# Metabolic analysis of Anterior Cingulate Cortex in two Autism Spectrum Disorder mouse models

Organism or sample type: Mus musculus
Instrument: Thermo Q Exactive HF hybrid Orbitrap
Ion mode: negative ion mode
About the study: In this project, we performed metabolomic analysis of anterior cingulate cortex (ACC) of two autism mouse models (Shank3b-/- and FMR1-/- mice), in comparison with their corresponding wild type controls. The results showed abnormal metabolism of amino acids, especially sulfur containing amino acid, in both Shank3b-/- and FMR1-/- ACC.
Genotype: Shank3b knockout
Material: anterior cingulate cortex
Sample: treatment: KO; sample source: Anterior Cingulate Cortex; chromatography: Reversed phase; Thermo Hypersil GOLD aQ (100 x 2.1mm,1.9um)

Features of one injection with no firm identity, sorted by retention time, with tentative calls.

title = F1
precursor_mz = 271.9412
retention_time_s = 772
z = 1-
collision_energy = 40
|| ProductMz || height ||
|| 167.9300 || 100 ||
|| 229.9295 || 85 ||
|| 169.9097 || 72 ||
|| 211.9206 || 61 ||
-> Likely inorganic or metal-containing ion. Confidence 0.80.

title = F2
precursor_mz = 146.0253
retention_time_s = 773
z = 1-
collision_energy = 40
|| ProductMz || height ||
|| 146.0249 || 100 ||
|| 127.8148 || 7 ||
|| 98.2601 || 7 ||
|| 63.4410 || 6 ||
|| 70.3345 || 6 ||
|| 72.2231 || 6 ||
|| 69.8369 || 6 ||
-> Ion formula probably C8H4NO2-. This scan alone may not settle the call.

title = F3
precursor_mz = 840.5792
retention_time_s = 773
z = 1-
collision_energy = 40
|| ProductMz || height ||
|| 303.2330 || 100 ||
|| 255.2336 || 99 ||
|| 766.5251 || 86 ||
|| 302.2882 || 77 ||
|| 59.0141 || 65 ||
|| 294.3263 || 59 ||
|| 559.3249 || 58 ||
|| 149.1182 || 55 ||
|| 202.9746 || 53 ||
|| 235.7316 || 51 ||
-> Likely the lipid PC 36:4 (C44H80NO8P, [M+CH3COO]-).

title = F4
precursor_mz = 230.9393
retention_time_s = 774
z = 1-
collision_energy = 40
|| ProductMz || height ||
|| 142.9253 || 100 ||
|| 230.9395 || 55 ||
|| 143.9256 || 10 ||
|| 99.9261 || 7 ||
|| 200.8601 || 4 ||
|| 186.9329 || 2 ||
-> Likely inorganic or metal-containing ion. Confidence 0.80.

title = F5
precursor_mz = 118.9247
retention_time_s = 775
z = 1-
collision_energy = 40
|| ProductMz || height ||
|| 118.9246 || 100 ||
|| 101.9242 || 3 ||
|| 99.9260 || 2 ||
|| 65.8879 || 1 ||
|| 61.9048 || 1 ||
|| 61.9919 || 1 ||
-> Likely inorganic or metal-containing ion. Confidence 0.65.

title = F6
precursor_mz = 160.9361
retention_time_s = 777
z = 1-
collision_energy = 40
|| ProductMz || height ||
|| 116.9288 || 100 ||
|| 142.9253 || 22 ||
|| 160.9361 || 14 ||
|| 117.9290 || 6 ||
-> Likely inorganic or metal-containing ion. Confidence 0.80.

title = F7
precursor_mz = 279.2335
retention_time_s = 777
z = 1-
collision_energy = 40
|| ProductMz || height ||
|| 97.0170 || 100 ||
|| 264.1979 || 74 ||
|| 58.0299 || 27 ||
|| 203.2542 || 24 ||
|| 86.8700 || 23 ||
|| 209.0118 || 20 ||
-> Ion formula probably C18H31O2-. This scan alone may not settle the call. Some main peaks are unassigned, so the spectrum may be mixed. The spectrum may be mixed.

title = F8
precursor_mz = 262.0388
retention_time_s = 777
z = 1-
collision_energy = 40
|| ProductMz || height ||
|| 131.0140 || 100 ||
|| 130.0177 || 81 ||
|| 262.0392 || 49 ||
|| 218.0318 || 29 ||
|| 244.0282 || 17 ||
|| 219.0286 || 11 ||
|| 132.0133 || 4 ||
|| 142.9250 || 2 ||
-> Likely metal adduct ion. Confidence 0.60.

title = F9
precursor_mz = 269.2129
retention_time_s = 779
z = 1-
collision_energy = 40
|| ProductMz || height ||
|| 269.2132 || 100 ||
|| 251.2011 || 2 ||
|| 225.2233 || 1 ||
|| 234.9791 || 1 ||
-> Ion formula probably C16H29O3-. This scan alone may not settle the call.

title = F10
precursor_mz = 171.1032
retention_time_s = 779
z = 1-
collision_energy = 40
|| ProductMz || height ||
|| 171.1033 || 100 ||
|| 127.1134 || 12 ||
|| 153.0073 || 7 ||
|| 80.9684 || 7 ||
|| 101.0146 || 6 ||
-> The ion is C9H15O3-. The spectrum may be mixed.

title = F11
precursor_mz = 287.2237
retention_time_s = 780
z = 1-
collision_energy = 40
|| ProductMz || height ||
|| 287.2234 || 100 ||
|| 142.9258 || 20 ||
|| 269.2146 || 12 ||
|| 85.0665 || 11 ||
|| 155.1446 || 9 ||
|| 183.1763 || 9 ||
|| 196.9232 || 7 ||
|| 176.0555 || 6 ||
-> Ion formula probably C16H31O4-.

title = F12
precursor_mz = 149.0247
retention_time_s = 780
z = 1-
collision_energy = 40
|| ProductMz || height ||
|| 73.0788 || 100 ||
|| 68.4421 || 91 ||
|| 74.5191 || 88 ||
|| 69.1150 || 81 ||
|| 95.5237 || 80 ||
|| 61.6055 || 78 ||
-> The ion is C8H5O3-. This scan alone may not settle the call. Some main peaks are unassigned, so the spectrum may be mixed.

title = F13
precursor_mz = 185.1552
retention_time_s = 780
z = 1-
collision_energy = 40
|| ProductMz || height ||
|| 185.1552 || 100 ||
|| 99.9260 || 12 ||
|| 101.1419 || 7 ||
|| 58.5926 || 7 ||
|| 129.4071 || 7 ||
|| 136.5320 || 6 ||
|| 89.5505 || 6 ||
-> Ion formula probably C11H21O2-. This scan alone may not settle the call.

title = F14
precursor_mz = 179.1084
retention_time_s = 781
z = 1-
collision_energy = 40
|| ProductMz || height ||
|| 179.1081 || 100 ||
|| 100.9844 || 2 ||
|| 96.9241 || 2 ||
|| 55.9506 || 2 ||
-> Ion formula probably C11H15O2-. This scan alone may not settle the call.

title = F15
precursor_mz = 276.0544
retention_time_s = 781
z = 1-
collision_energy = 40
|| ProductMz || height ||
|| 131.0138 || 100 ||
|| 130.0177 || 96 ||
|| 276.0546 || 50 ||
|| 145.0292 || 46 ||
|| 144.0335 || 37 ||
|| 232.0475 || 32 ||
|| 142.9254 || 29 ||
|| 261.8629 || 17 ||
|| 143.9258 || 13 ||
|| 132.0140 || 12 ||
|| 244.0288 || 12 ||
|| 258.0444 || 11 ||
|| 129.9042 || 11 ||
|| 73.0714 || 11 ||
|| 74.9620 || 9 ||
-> Mass differences fit H2O to 258.0444, CH4O to 244.0288. Ranked ion formulas (unconfirmed): C13H11ClN3O2- (55% of fragment height).

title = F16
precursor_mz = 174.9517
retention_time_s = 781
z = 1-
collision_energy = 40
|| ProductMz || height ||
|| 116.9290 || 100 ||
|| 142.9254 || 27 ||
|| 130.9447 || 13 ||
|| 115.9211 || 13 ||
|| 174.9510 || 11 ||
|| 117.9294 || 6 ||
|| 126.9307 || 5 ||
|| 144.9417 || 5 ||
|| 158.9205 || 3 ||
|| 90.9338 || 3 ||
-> Likely inorganic or metal-containing ion. Confidence 0.80.
